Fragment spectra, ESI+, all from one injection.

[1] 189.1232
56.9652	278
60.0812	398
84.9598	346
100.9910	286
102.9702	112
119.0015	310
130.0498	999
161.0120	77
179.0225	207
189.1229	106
Ion formula C8H17N2O3+; adduct and structure open. This scan alone may not settle the call. Much of the strong signal is not assigned to this ion. Retention time: 0.4 min.

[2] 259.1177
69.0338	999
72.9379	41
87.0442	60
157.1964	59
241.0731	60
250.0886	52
Best ion formula, uncertain: C12H19O6+. (p = 0.85). Retention time: 3.7 min.
Structure candidates for C12H18O6 [M+H]+, most likely first: CC=CC(=O)OCC(O)C(O)COC(=O)C=CC 8% | C=C(C)C(=O)OCC(O)C(O)COC(=O)C(=C)C 4% | 4,8,12-trimethyl-1,5,9-trioxacyclododecane-2,6,10-trione, CC1CC(=O)OC(C)CC(=O)OC(C)CC(=O)O1 3% | something else 85%

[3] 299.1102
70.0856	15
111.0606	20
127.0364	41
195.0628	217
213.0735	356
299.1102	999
[M+Na]+ of C12H20O7, probably 3R-[3R-(3R-Hydroxybutyryloxy)-butyryloxy)buteric acid, CC(O)CC(=O)OC(C)CC(=O)OC(C)CC(=O)O. (p = 0.71). Retention time: 3.1 min.
Structure candidates for C12H20O7 [M+Na]+, most likely first: 3R-[3R-(3R-Hydroxybutyryloxy)-butyryloxy)buteric acid, CC(O)CC(=O)OC(C)CC(=O)OC(C)CC(=O)O 71% | something else 29%

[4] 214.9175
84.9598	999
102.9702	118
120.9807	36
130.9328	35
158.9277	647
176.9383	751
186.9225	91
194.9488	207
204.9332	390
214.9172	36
Likely inorganic or metal-containing ion. (p = 0.80). Retention time: 0.3 min.

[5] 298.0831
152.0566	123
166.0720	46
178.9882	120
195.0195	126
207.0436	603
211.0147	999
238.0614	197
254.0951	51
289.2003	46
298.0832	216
Best ion formula, uncertain: C10H17N3NaO4S+. Another ion of the same compound would help confirm this. (p = 0.85). Retention time: 0.4 min.

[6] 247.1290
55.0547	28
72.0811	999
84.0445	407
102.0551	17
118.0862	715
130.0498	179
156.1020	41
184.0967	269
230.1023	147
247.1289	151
[M+H]+ of C10H18N2O5, probably gamma-glutamylvaline, CC(C)C(NC(=O)CCC(N)C(=O)O)C(=O)O. Class: Carboxylic acids and derivatives. (p = 0.71). Retention time: 0.4 min.
Structure candidates for C10H18N2O5 [M+H]+, most likely first: gamma-glutamylvaline, CC(C)C(NC(=O)CCC(N)C(=O)O)C(=O)O 71% | 2-amino-5-[[(1S)-1-carboxybutyl]amino]-5-oxopentanoic acid, CCCC(NC(=O)CCC(N)C(=O)O)C(=O)O 4% | something else 25%

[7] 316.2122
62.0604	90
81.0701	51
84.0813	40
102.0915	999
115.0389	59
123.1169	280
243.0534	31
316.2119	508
Assigned ions: 123.1169 C9H15+, 115.0389 C5H7O3+, 102.0915 C5H12NO+, 81.0701 C6H9+, 62.0604 C2H8NO+. Likely formula C16H29NO5 ([M+H]+, ion C16H30NO5+). Class: Fatty Acyls. (p = 0.90). Retention time: 1.9 min.
Structure candidates for C16H29NO5 [M+H]+, most likely first: COC(=O)CCC(=O)OCCN1C(C)(C)CC(O)CC1(C)C 11% | CC1(C)CC(OC(=O)CCCC(=O)O)CC(C)(C)N1CCO (in silico) 3% | COC(=O)CCC(=O)OC1CC(C)(C)N(CCO)C(C)(C)C1 (in silico) 3% | something else 83%

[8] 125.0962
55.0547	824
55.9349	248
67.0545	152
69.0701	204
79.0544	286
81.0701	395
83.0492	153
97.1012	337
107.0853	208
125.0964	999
Likely formula C8H12O ([M+H]+, ion C8H13O+). (p = 0.76). Retention time: 3.3 min.

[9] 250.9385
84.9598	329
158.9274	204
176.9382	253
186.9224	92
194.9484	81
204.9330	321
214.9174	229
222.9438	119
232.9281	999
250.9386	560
Likely inorganic or metal-containing ion. (p = 0.80). Retention time: 0.2 min.

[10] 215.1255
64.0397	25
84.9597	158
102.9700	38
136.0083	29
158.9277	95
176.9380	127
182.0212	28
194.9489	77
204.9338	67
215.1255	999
Likely inorganic or metal-containing ion. (p = 0.80). Retention time: 2.1 min.

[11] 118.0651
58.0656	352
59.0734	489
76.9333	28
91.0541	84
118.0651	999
Ion formula C8H8N+; adduct and structure open. May be an in-source fragment. Retention time: 3.0 min.

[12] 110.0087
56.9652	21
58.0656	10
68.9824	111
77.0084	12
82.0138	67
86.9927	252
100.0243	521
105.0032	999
Likely magnesium adduct ion: MgC3H4NO2+. (p = 0.96). Retention time: 0.3 min.

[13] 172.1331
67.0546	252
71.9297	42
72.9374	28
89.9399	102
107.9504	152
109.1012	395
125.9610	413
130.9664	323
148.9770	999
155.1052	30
Peaks explained: 109.1012 C8H13+, 67.0546 C5H7+. Likely formula C9H14O2 ([M+NH4]+, ion C9H18NO2+). Much of the strong signal is not assigned to this ion. Retention time: 2.6 min.

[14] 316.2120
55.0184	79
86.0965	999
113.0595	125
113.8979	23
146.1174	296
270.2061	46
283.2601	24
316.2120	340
Likely formula C16H29NO5 ([M+H]+, ion C16H30NO5+). This scan alone may not settle the call. (p = 0.84). Retention time: 3.1 min.
Structure candidates for C16H29NO5 [M+H]+, most likely first: CC(C)CC(NC(=O)CCCCCCCCC(=O)O)C(=O)O (in silico) 8% | CCC(C)C(NC(=O)CCCCCCCCC(=O)O)C(=O)O (in silico) 4% | something else 88%

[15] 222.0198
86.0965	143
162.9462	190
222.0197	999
[M+K]+ of C5H13NO4S, probably choline sulfate, C[N+](C)(C)CCOS(=O)(=O)[O-]. (p = 0.74). Retention time: 0.3 min.
Structure candidates for C5H13NO4S [M+K]+, most likely first: choline sulfate, C[N+](C)(C)CCOS(=O)(=O)[O-] 74% | something else 26%

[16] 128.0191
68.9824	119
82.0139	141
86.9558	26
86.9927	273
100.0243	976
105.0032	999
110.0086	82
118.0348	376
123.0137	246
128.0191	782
Likely magnesium adduct ion: MgC3H6NO3+. (p = 0.73). Retention time: 0.2 min.

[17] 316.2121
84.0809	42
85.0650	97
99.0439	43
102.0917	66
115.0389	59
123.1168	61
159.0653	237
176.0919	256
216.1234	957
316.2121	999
[M+H]+ of C16H29NO5; best candidate, uncertain: COC(=O)CCC(=O)OCCN1C(C)(C)CC(O)CC1(C)C. (p = 0.66). Retention time: 1.4 min.
Structure candidates for C16H29NO5 [M+H]+, most likely first: COC(=O)CCC(=O)OCCN1C(C)(C)CC(O)CC1(C)C 66% | C=C(CC(=O)OC)OOCCN1C(C)(C)CC(O)CC1(C)C 6% | COC(=O)CCC(=O)OCCN1C(C)(C)CCC(O)C1(C)C 3% | something else 25%

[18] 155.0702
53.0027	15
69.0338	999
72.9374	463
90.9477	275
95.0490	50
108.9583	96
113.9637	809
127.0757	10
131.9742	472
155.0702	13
Ion formula C8H11O3+; adduct and structure open. Another ion of the same compound would help confirm this. Much of the strong signal is not assigned to this ion. Retention time: 3.7 min.

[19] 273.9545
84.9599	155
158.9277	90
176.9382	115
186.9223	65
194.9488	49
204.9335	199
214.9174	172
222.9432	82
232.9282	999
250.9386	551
Likely inorganic or metal-containing ion. (p = 0.80). Retention time: 0.2 min.

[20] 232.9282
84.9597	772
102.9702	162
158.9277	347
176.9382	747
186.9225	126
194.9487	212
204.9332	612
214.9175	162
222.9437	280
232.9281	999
Likely inorganic or metal-containing ion. (p = 0.80). Retention time: 0.3 min.

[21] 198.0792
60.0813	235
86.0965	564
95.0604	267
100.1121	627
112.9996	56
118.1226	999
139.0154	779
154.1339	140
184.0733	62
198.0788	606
Best ion formula, uncertain: C6H16NO4S+. This scan alone may not settle the call. (p = 0.82). Retention time: 0.4 min.
Structure candidates for C6H16NO4S [M]+, most likely first: CC(C[N+](C)(C)C)OS(=O)(=O)O (in silico) 15% | something else 85%

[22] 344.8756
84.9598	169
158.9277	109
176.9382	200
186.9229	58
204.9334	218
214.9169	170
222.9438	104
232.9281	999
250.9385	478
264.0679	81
Likely inorganic or metal-containing ion. (p = 0.80). Retention time: 0.3 min.

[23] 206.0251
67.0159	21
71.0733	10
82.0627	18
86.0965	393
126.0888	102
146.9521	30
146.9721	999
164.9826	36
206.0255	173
Likely inorganic or metal-containing ion. (p = 0.80). Retention time: 0.4 min.

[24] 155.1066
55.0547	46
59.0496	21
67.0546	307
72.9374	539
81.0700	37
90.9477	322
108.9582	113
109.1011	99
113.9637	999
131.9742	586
Likely formula C9H14O2 ([M+H]+, ion C9H15O2+). Much of the strong signal is not assigned to this ion. Retention time: 2.6 min.

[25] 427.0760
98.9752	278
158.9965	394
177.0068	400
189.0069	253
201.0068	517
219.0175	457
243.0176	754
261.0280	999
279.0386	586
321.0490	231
Likely metal adduct ion. (p = 0.58). Retention time: 0.3 min.

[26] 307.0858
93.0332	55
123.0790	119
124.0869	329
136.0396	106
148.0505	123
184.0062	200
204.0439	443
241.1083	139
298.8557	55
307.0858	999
[M+H]+ of C13H14N4O3S, probably Cc1cc(C)nc(NS(=O)(=O)c2ccc(NC=O)cc2)n1. Class: Benzene and substituted derivatives. (p = 0.71). Retention time: 2.4 min.
Structure candidates for C13H14N4O3S [M+H]+, most likely first: Cc1cc(C)nc(NS(=O)(=O)c2ccc(NC=O)cc2)n1 71% | something else 29%

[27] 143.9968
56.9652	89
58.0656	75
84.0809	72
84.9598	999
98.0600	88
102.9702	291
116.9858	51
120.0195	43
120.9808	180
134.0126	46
Likely inorganic or metal-containing ion. (p = 0.80). Retention time: 0.3 min.

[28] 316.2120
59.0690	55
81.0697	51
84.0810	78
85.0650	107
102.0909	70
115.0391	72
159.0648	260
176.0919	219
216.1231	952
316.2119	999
Fragment formulas: 216.1231 C10H18NO4+, 176.0919 C7H14NO4+, 159.0648 C7H11O4+, 115.0391 C5H7O3+, 85.0650 C5H9O+, 84.0810 C5H10N+. [M+H]+ of C16H29NO5; best candidate, uncertain: COC(=O)CCC(=O)OCCN1C(C)(C)CC(O)CC1(C)C. (p = 0.65). Retention time: 1.1 min.
Structure candidates for C16H29NO5 [M+H]+, most likely first: COC(=O)CCC(=O)OCCN1C(C)(C)CC(O)CC1(C)C 65% | C=C(CC(=O)OC)OOCCN1C(C)(C)CC(O)CC1(C)C 6% | COC(=O)CCC(=O)OCCN1C(C)(C)CCC(O)C1(C)C 3% | something else 26%

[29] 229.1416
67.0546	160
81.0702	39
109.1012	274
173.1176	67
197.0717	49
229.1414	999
Small ions: 173.1176 C9H17O3+, 109.1012 C8H13+. Retention time: 3.2 min.

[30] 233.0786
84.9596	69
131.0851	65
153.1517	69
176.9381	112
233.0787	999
Best ion formula, uncertain: C11H14NaO4+. This scan alone may not settle the call. Retention time: 3.4 min.

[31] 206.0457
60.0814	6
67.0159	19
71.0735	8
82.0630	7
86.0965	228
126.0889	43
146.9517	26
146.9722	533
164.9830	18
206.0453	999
[M+Na]+ of C5H13NO4S, probably choline sulfate, C[N+](C)(C)CCOS(=O)(=O)[O-]. Class: Organic sulfuric acids and derivatives. (p = 0.80). Retention time: 0.3 min.
Structure candidates for C5H13NO4S [M+Na]+, most likely first: choline sulfate, C[N+](C)(C)CCOS(=O)(=O)[O-] 80% | something else 20%

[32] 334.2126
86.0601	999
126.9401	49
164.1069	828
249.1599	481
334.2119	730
Likely formula C18H27N3O3 ([M+H]+, ion C18H28N3O3+). (p = 0.82). Retention time: 2.5 min.

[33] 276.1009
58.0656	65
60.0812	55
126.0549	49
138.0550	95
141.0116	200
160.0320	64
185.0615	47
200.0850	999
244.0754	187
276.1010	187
Best ion formula, uncertain: C10H18N3O4S+. Another ion of the same compound would help confirm this. (p = 0.61). Retention time: 0.4 min.

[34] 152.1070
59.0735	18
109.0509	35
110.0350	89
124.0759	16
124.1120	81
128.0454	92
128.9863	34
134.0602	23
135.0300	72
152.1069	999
Best ion formula, uncertain: C9H14NO+. This scan alone may not settle the call. Retention time: 0.5 min.

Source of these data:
Source given for the study: environmental samples
Mass spectrometer: Q Exactive
Study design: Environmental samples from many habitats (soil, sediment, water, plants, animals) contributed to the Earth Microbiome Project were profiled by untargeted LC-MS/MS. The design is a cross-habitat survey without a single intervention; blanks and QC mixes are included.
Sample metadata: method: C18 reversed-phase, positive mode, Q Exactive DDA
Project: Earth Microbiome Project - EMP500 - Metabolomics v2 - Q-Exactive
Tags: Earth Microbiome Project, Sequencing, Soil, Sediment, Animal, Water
